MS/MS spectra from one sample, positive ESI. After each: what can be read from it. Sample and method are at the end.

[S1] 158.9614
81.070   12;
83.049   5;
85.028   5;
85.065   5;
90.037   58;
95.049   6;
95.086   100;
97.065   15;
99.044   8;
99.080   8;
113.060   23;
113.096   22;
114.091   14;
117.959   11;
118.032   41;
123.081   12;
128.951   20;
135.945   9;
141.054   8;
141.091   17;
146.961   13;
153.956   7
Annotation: Mass differences fit CH2O to 128.951. Retention 1.9 min.

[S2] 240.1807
89.060   44 C4H9O2+;
97.028   5 C5H5O2+;
99.044   6 C5H7O2+;
111.044   14 C6H7O2+;
113.059   4 C6H9O2+;
115.039   5 C5H7O3+;
133.086   29;
141.054   8;
142.086   11;
151.096   5 C6H15O4+ loss of C4H11NO;
159.065   5;
173.080   11;
177.112   7 C8H17O4+ loss of C2H9NO;
180.138   10;
187.096   6;
194.154   5;
195.087   6;
195.123   100 C8H19O5+ loss of C2H7N;
205.107   4;
222.113   6;
222.148   19;
223.108   5
Annotation: Ion C10H26NO5+, likely [M+NH4]+ of C10H22O5; structure open. Class: Organooxygen compounds. Retention 2.0 min.
Possible structures for C10H22O5 [M+NH4]+ (probability): 0.43 3,6,9,12-Tetraoxatetradecan-1-ol, CCOCCOCCOCCOCCO; 0.57 something else

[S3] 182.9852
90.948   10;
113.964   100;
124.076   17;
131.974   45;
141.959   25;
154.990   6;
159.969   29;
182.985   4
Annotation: Probably not a sample metabolite as such: iron adduct ion, FeC5H7N2O2+. This scan alone may not settle the call. Retention 2.0 min.

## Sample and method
Source given for the study: environmental samples
Instrument: Q Exactive
Preparation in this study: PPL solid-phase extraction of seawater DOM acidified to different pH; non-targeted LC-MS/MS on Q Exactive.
Material: seawater dissolved organic matter
Setting: coastal pier, seawater
Extract: PPL solid-phase extraction at pH 4
Treatment: sample pH 4 before extraction
Title: Non-targted LC-MS/MS of SIO Pier DOM samples pH-opti
Tags: DOM, non-targted metabolomics, San Diego, Ocean
